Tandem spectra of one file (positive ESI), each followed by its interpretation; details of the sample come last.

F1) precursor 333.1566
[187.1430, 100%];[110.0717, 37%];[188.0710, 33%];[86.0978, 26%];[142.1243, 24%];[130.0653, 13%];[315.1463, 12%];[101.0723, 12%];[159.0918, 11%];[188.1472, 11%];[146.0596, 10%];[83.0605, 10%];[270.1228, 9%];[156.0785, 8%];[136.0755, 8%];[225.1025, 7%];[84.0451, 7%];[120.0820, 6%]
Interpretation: Precursor loses H2O to 315.1463. Low-mass fragments fit 159.0918 C10H11N2+, 136.0755 C8H10NO+, 130.0653 C9H8N+, 110.0717 C5H8N3+, 83.0605 C4H7N2+. No confident formula. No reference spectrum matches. RT 3.4 min.

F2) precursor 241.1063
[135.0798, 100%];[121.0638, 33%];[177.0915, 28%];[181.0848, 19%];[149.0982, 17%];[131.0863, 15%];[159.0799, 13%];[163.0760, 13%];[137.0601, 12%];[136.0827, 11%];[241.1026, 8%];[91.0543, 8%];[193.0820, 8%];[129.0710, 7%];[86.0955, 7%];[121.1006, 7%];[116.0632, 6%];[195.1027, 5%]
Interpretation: Precursor loses C2H4O2 to 181.0848. Low-mass fragments fit 137.0601 C8H9O2+, 91.0543 C7H7+. No confident formula. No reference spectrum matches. RT 3.6 min.

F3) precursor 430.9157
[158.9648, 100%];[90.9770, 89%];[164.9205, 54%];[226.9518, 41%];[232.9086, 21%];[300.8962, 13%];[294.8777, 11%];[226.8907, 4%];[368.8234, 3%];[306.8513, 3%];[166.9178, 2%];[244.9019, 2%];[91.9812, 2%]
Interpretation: Reads as salt cluster ion (C6H6O12Na7+). (p = 0.84). RT 0.5 min.

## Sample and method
Species: Kyphosus vaigiensis
Acquired on: maXis
Preparation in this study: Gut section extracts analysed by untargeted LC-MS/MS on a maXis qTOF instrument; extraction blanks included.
Sample metadata: setting: wild-caught; treatment: wild diet; material: hindgut
Dataset: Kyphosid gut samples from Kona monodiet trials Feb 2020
Tags: fish, seaweed, digestion, metabolomics
